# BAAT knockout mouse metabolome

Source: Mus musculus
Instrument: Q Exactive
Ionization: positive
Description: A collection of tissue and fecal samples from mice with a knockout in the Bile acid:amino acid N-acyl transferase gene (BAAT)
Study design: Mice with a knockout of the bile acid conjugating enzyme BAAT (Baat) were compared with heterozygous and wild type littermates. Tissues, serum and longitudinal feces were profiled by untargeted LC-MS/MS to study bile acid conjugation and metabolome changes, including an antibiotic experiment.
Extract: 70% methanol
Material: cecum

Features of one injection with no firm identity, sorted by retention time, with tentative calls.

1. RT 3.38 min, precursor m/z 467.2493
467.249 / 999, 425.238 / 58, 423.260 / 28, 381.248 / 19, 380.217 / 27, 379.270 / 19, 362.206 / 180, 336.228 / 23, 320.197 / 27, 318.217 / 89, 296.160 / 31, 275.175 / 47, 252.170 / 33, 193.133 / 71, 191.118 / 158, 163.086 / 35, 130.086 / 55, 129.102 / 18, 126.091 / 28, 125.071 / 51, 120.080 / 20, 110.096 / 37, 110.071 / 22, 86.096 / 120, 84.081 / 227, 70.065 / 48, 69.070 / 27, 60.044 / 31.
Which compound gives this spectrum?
Tentative composition C22H35N4O7+. Class: Carboxylic acids and derivatives.
Annotated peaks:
  60.044: C2H6NO+
  69.070: C5H9+
  70.065: C4H8N+
  84.081: C5H10N+
  86.096: C5H12N+
  110.071: C5H8N3+
  110.096: C7H12N+
  120.080: C8H10N+
  125.071: C6H9N2O+
  126.091: C7H12NO+
  129.102: C6H13N2O+
  130.086: C6H12NO2+
  163.086: C9H11N2O+
  191.118: C11H15N2O+
  193.133: C11H17N2O+
  252.170: C13H22N3O2+
  275.175: C16H23N2O2+
  296.160: C14H22N3O4+
  318.217: C18H28N3O2+
  320.197: C17H26N3O3+
  336.228: C18H30N3O3+
  362.206: C19H28N3O4+
  379.270: C20H35N4O3+ loss of C2O4
  380.217: C19H30N3O5+ loss of C3H5NO2
  381.248: C19H33N4O4+ loss of C3H2O3
  423.260: C21H35N4O5+ loss of CO2
  425.238: C20H33N4O6+ loss of C2H2O
  467.249: C22H35N4O7+ precursor
Candidates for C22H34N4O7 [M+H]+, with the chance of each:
  CC(=O)NC(CCCCN=c1ccn(CCCCC(NC(C)=O)C(=O)O)c(C)c1O)C(=O)O 11%
  not listed 89%

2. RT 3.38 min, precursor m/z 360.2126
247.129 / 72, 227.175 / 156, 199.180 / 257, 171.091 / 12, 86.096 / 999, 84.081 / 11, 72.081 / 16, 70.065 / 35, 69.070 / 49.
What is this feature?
C16H30N3O6+; most likely C16H29N3O6 as [M+H]+. No structure assigned.
Annotated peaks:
  69.070: C5H9+
  86.096: C5H12N+
  199.180: C11H23N2O+
  227.175: C12H23N2O2+
  247.129: C10H19N2O5+
Candidates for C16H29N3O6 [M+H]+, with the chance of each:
  Ile-Ile-Asp, CCC(C)C(N)C(=O)NC(C(=O)NC(CC(=O)O)C(=O)O)C(C)CC 11%
  Ile-Leu-Asp, CCC(C)C(N)C(=O)NC(CC(C)C)C(=O)NC(CC(=O)O)C(=O)O 9%
  Leu-Ile-Asp, CCC(C)C(NC(=O)C(N)CC(C)C)C(=O)NC(CC(=O)O)C(=O)O 8%
  Leu-Leu-Asp, CC(C)CC(N)C(=O)NC(CC(C)C)C(=O)NC(CC(=O)O)C(=O)O 6%
  not listed 66%

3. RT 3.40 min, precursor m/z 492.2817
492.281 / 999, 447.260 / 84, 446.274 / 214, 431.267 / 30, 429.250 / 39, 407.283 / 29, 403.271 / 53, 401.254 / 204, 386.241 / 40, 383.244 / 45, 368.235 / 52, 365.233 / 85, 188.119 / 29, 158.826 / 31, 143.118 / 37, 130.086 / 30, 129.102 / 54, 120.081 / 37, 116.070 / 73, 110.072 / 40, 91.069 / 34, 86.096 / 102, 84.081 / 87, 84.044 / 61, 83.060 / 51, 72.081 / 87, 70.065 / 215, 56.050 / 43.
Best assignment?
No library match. Ranked ion formulas (unconfirmed): C24H38N5O6+ (score 0.21, explains 96%). Losses from the precursor: CH3NO to 447.260. By mass alone: 143.118 C7H15N2O+, 129.102 C6H13N2O+, 120.081 C8H10N+, 116.070 C5H10NO2+, 86.096 C5H12N+, 84.081 C5H10N+, 84.044 C4H6NO+, 83.060 C4H7N2+, 72.081 C4H10N+, 70.065 C4H8N+, 56.050 C3H6N+.

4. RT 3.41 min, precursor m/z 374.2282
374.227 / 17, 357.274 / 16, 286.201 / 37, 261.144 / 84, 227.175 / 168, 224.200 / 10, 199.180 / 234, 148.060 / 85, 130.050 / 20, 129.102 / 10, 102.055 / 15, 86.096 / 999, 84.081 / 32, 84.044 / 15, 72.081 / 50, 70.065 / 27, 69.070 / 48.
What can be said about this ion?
[M+H]+ of C17H31N3O6; a weak lead is Ile-Ile-Glu, CCC(C)C(N)C(=O)NC(C(=O)NC(CCC(=O)O)C(=O)O)C(C)CC or something close to it.
Annotated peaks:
  69.070: C5H9+
  72.081: C4H10N+
  86.096: C5H12N+
  148.060: C5H10NO4+
  199.180: C11H23N2O+
  227.175: C12H23N2O2+
  261.144: C11H21N2O5+
  374.227: C17H32N3O6+ precursor
Candidates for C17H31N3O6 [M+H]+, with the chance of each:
  Ile-Ile-Glu, CCC(C)C(N)C(=O)NC(C(=O)NC(CCC(=O)O)C(=O)O)C(C)CC 17%
  Leu-Leu-Glu, CC(C)CC(N)C(=O)NC(CC(C)C)C(=O)NC(CCC(=O)O)C(=O)O 10%
  Ile-Leu-Glu, CCC(C)C(N)C(=O)NC(CC(C)C)C(=O)NC(CCC(=O)O)C(=O)O 7%
  Leu-Ile-Glu, CCC(C)C(NC(=O)C(N)CC(C)C)C(=O)NC(CCC(=O)O)C(=O)O 5%
  not listed 61%

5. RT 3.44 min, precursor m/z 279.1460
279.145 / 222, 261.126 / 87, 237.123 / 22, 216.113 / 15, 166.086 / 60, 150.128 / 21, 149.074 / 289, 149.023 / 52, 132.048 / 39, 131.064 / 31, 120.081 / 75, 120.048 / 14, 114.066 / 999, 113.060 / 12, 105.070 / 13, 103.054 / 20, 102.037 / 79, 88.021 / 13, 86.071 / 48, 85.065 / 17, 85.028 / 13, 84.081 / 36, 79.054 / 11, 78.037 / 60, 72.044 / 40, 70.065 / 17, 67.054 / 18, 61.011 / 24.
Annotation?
Tentative composition C13H19N4O3+.
Annotated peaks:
  86.071: C3H8N3+
  114.066: C4H8N3O+
  120.081: C8H10N+
  149.023: C8H5O3+
  166.086: C9H12NO2+
  279.145: C13H19N4O3+ precursor

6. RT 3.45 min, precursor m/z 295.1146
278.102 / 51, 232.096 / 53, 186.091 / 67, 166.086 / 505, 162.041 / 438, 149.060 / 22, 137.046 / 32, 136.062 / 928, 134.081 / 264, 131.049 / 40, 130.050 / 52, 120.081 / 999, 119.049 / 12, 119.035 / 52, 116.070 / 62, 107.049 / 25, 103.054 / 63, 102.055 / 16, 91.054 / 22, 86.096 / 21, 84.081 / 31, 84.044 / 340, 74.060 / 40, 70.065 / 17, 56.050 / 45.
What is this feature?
Tentative composition C11H15N6O4+.
Annotated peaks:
  56.050: C3H6N+
  74.060: C3H8NO+
  84.044: C4H6NO+
  116.070: C5H10NO2+
  119.035: C5H3N4+
  120.081: C8H10N+
  130.050: C5H8NO3+
  134.081: C5H12NO3+
  136.062: C5H6N5+
  162.041: C6H4N5O+

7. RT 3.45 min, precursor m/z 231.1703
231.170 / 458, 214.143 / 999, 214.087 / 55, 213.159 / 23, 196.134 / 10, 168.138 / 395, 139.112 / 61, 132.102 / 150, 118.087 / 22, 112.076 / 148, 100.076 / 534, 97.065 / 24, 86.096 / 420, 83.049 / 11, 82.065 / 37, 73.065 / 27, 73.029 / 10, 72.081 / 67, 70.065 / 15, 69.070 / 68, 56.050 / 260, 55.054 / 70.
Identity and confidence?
[M+H]+ of C11H22N2O3; a weak lead is 2-(5-aminopentanoylamino)-4-methylpentanoic acid, CC(C)CC(NC(=O)CCCCN)C(=O)O or something close to it. Class: Carboxylic acids and derivatives.
Annotated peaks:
  55.054: C4H7+
  56.050: C3H6N+
  69.070: C5H9+
  72.081: C4H10N+
  86.096: C5H12N+
  100.076: C5H10NO+
  112.076: C6H10NO+
  132.102: C6H14NO2+ loss of C5H9NO
  139.112: C9H15O+ loss of C2H8N2O2
  168.138: C10H18NO+ loss of CH5NO2
  214.143: C11H20NO3+ loss of NH3
  231.170: C11H23N2O3+ precursor
Candidates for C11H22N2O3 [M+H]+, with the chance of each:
  2-(5-aminopentanoylamino)-4-methylpentanoic acid, CC(C)CC(NC(=O)CCCCN)C(=O)O 56%
  not listed 44%

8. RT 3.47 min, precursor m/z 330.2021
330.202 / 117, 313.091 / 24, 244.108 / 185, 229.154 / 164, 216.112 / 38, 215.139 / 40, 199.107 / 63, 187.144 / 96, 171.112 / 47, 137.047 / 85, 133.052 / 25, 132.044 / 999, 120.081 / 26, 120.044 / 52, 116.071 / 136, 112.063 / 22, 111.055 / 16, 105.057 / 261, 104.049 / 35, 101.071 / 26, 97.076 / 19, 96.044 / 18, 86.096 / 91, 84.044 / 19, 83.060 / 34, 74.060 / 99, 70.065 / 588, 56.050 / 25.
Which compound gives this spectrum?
C15H28N3O5+; most likely C15H27N3O5 as [M+H]+. No structure assigned. Class: Carboxylic acids and derivatives.
Annotated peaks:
  70.065: C4H8N+
  74.060: C3H8NO+
  86.096: C5H12N+
  105.057: C7H7N+•
  116.071: C5H10NO2+
  120.044: C7H6NO+
  132.044: C8H6NO+
  171.112: C8H15N2O2+
  187.144: C9H19N2O2+
  199.107: C9H15N2O3+
  229.154: C11H21N2O3+
  330.202: C15H28N3O5+ precursor
Candidates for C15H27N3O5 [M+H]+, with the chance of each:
  Thr-Leu-Pro, CC(C)CC(NC(=O)C(N)C(C)O)C(=O)N1CCCC1C(=O)O 9%
  Thr-Ile-Pro, CCC(C)C(NC(=O)C(N)C(C)O)C(=O)N1CCCC1C(=O)O 9%
  not listed 82%

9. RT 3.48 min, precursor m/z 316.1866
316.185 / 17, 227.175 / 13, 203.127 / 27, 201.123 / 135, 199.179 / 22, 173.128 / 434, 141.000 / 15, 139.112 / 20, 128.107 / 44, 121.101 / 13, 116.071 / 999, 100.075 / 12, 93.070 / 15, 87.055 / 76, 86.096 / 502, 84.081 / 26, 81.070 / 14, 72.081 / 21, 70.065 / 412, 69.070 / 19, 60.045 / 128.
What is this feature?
[M+H]+ of C14H25N3O5; a weak lead is Leu-Ser-Pro, CC(C)CC(N)C(=O)NC(CO)C(=O)N1CCCC1C(=O)O or something close to it.
Annotated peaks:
  60.045: C2H6NO+
  70.065: C4H8N+
  86.096: C5H12N+
  87.055: C3H7N2O+
  116.071: C5H10NO2+
  128.107: C7H14NO+
  173.128: C8H17N2O2+
  201.123: C9H17N2O3+
  316.185: C14H26N3O5+ precursor
Candidates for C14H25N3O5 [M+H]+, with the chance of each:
  Ser-Ile-Pro, CCC(C)C(NC(=O)C(N)CO)C(=O)N1CCCC1C(=O)O 5%
  Ser-Leu-Pro, CC(C)CC(NC(=O)C(N)CO)C(=O)N1CCCC1C(=O)O 4%
  Leu-Ser-Pro, CC(C)CC(N)C(=O)NC(CO)C(=O)N1CCCC1C(=O)O 3%
  not listed 88%

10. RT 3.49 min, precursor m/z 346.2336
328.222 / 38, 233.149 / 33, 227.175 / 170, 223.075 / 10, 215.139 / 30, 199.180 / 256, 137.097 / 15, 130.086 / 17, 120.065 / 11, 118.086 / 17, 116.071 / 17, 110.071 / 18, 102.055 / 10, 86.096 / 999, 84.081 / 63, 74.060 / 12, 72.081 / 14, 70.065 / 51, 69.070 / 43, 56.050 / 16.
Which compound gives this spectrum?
[M+H]+ of C16H31N3O5; a weak lead is Leu-Leu-Thr, CC(C)CC(N)C(=O)NC(CC(C)C)C(=O)NC(C(=O)O)C(C)O or something close to it. Class: Polypeptides.
Annotated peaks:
  69.070: C5H9+
  70.065: C4H8N+
  84.081: C5H10N+
  86.096: C5H12N+
  199.180: C11H23N2O+
  227.175: C12H23N2O2+

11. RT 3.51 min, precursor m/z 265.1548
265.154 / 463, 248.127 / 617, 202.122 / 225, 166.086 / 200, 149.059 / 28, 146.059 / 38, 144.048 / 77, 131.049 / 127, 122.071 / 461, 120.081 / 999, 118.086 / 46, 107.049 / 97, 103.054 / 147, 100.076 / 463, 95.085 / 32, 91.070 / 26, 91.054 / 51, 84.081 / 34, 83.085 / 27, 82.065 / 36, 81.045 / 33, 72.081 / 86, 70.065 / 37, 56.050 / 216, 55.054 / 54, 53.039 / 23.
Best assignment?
[M+H]+ of C14H20N2O3; best candidate, uncertain: 2-(5-aminopentanoylamino)-3-phenylpropanoic acid, NCCCCC(=O)NC(Cc1ccccc1)C(=O)O. Class: Carboxylic acids and derivatives.
Annotated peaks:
  55.054: C4H7+
  56.050: C3H6N+
  72.081: C4H10N+
  91.054: C7H7+
  100.076: C5H10NO+
  103.054: C8H7+
  107.049: C7H7O+
  118.086: C5H12NO2+
  120.081: C8H10N+
  131.049: C9H7O+
  166.086: C9H12NO2+ loss of C5H9NO
  202.122: C13H16NO+ loss of CH5NO2
  248.127: C14H18NO3+ loss of NH3
  265.154: C14H21N2O3+ precursor
Candidates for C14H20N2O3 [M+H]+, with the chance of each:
  2-(5-aminopentanoylamino)-3-phenylpropanoic acid, NCCCCC(=O)NC(Cc1ccccc1)C(=O)O 59%
  not listed 41%

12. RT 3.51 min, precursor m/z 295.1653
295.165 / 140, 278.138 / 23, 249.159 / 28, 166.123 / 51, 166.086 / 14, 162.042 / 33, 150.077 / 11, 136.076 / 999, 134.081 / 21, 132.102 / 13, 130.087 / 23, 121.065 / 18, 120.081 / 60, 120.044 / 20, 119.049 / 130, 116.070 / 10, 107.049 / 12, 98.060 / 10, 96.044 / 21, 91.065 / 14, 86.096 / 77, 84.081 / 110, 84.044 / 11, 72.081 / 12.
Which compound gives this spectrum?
[M+H]+ of C15H22N2O4; probably H-Tyr-Ile-OH, CCC(C)C(NC(=O)C(N)Cc1ccc(O)cc1)C(=O)O or a near isomer. Class: Carboxylic acids and derivatives.
Annotated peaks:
  84.081: C5H10N+
  86.096: C5H12N+
  119.049: C8H7O+
  120.081: C8H10N+
  136.076: C8H10NO+
  166.123: C10H16NO+
  295.165: C15H23N2O4+ precursor
Candidates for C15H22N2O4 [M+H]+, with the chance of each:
  H-Tyr-Leu-OH, CC(C)CC(NC(=O)C(N)Cc1ccc(O)cc1)C(=O)O 11%
  H-Tyr-Ile-OH, CCC(C)C(NC(=O)C(N)Cc1ccc(O)cc1)C(=O)O 7%
  not listed 82%

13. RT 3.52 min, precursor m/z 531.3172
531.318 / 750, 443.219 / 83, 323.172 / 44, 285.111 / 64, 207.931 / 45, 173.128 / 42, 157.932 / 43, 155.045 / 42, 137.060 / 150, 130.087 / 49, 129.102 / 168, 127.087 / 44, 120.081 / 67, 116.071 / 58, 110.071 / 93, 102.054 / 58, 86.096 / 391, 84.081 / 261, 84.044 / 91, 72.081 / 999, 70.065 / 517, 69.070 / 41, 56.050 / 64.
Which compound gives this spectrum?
Tentative composition C28H43N4O6+.
Annotated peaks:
  56.050: C3H6N+
  69.070: C5H9+
  70.065: C4H8N+
  72.081: C4H10N+
  84.044: C4H6NO+
  84.081: C5H10N+
  86.096: C5H12N+
  102.054: C4H8NO2+
  110.071: C5H8N3+
  116.071: C5H10NO2+
  120.081: C8H10N+
  127.087: C6H11N2O+
  129.102: C6H13N2O+
  130.087: C6H12NO2+
  137.060: C8H9O2+
  155.045: C6H7N2O3+
  173.128: C8H17N2O2+
  285.111: C17H17O4+
  323.172: C15H23N4O4+
  443.219: C24H31N2O6+ loss of C4H12N2
  531.318: C28H43N4O6+ precursor

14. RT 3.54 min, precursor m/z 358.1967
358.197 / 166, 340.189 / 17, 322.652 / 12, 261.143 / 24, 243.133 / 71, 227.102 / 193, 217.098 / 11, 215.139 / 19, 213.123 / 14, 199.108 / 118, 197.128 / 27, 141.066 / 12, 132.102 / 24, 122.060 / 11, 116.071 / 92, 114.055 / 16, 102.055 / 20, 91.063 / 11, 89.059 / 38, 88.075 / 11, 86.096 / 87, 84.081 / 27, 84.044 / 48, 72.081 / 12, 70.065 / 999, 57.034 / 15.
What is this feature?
[M+H]+ of C16H27N3O6; a weak lead is Ile-Glu-Pro, CCC(C)C(N)C(=O)NC(CCC(=O)O)C(=O)N1CCCC1C(=O)O or something close to it. Class: Carboxylic acids and derivatives.
Annotated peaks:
  70.065: C4H8N+
  84.044: C4H6NO+
  86.096: C5H12N+
  116.071: C5H10NO2+
  199.108: C9H15N2O3+
  227.102: C10H15N2O4+
  243.133: C11H19N2O4+
  358.197: C16H28N3O6+ precursor
Candidates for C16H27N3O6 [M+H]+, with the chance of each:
  Glu-Leu-Pro, CC(C)CC(NC(=O)C(N)CCC(=O)O)C(=O)N1CCCC1C(=O)O 9%
  Ile-Glu-Pro, CCC(C)C(N)C(=O)NC(CCC(=O)O)C(=O)N1CCCC1C(=O)O 5%
  Leu-Glu-Pro, CC(C)CC(N)C(=O)NC(CCC(=O)O)C(=O)N1CCCC1C(=O)O 4%
  Glu-Ile-Pro, CCC(C)C(NC(=O)C(N)CCC(=O)O)C(=O)N1CCCC1C(=O)O 3%
  not listed 79%

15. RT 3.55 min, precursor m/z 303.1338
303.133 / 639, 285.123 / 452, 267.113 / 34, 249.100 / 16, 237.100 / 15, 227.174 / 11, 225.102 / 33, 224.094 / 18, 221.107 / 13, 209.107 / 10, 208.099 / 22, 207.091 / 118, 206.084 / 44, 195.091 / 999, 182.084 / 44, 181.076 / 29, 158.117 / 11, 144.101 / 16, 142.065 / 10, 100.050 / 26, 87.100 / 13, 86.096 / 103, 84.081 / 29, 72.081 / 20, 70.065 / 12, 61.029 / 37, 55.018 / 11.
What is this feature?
[M+H]+ of C16H18N2O4; best candidate, uncertain: Aspergillspin B, OCC(O)C(O)CC(O)c1nccc2c1[nH]c1ccccc12. Class: Harmala alkaloids.
Annotated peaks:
  86.096: C5H12N+
  195.091: C13H11N2+
  207.091: C14H11N2+ loss of C2H8O4
  285.123: C16H17N2O3+ loss of H2O
  303.133: C16H19N2O4+ precursor
Candidates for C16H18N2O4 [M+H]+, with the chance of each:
  Aspergillspin B, OCC(O)C(O)CC(O)c1nccc2c1[nH]c1ccccc12 69%
  not listed 31%

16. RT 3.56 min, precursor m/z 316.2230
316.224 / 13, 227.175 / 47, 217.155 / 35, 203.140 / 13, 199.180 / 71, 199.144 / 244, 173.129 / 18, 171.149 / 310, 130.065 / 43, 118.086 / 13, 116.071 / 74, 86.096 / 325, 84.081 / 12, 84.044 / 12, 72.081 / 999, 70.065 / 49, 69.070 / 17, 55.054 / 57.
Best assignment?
[M+H]+ of C15H29N3O4; probably CC(C)C(N)C(=O)NC(C(=O)NC(C(=O)O)C(C)C)C(C)C or a near isomer. Class: Polypeptides.
Annotated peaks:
  55.054: C4H7+
  70.065: C4H8N+
  72.081: C4H10N+
  86.096: C5H12N+
  116.071: C5H10NO2+
  130.065: C9H8N+
  171.149: C9H19N2O+
  199.144: C10H19N2O2+
  199.180: C11H23N2O+
  227.175: C12H23N2O2+ loss of C3H7NO2
  316.224: C15H30N3O4+ precursor
Candidates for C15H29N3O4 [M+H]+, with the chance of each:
  CC(C)C(N)C(=O)NC(C(=O)NC(C(=O)O)C(C)C)C(C)C 70%
  not listed 30%

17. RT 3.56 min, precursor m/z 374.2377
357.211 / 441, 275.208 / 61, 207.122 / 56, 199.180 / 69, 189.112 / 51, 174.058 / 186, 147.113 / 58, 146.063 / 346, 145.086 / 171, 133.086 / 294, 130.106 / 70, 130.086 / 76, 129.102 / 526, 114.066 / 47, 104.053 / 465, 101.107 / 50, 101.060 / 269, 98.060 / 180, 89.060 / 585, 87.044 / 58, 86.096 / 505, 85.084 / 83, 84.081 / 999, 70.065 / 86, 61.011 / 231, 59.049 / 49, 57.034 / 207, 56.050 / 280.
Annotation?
Composition C15H36NO9+; not identified further. A better scan would help confirm this.
Annotated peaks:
  57.034: C3H5O+
  59.049: C3H7O+
  87.044: C4H7O2+
  89.060: C4H9O2+
  101.060: C5H9O2+
  133.086: C6H13O3+
  145.086: C7H13O3+
  189.112: C9H17O4+
  357.211: C15H33O9+ loss of NH3

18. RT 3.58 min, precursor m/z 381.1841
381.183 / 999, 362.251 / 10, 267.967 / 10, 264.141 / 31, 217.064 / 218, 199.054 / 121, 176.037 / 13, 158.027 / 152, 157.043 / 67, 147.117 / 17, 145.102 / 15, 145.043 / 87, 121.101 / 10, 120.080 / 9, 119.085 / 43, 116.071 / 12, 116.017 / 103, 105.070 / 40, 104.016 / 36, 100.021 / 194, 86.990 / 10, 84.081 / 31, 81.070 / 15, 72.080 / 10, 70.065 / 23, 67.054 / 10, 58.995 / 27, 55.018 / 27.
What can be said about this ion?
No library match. Ranked ion formulas (unconfirmed): C19H29N2O4S+ (score 0.51, explains 100%). The first would be C19H28N2O4S as [M+H]+. Under C19H29N2O4S+: assigned ions: 264.141 C15H22NOS+, 217.064 C8H13N2O3S+, 158.027 C6H8NO2S+, 157.043 C6H9N2OS+, 147.117 C11H15+, 145.102 C11H13+, 145.043 C5H9N2OS+, 121.101 C9H13+, 120.080 C8H10N+, 119.085 C9H11+, 116.071 C5H10NO2+, 116.017 C4H6NOS+, 105.070 C8H9+, 104.016 C3H6NOS+, 100.021 C4H6NS+, 86.990 C3H3OS+, 84.081 C5H10N+, 81.070 C6H9+, 72.080 C4H10N+, 70.065 C4H8N+, 67.054 C5H7+, 58.995 C2H3S+, 55.018 C3H3O+.

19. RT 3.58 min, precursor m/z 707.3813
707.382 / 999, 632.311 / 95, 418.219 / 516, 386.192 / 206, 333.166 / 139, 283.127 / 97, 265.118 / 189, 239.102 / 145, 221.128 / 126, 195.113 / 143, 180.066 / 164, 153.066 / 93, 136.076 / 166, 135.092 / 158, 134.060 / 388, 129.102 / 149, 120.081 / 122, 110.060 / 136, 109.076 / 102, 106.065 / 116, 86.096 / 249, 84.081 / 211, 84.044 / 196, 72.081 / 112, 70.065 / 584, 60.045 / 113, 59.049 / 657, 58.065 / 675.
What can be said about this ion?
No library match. Ranked ion formulas (unconfirmed): C30H55N6O13+ (score 0.11, explains 100%). By mass alone: 153.066 C7H9N2O2+, 136.076 C8H10NO+, 135.092 C8H11N2+, 129.102 C6H13N2O+, 120.081 C8H10N+, 110.060 C6H8NO+, 109.076 C6H9N2+, 106.065 C7H8N+, 86.096 C5H12N+, 84.081 C5H10N+, 84.044 C4H6NO+, 72.081 C4H10N+, 70.065 C4H8N+, 60.045 C2H6NO+, 59.049 C3H7O+, 58.065 C3H8N+.
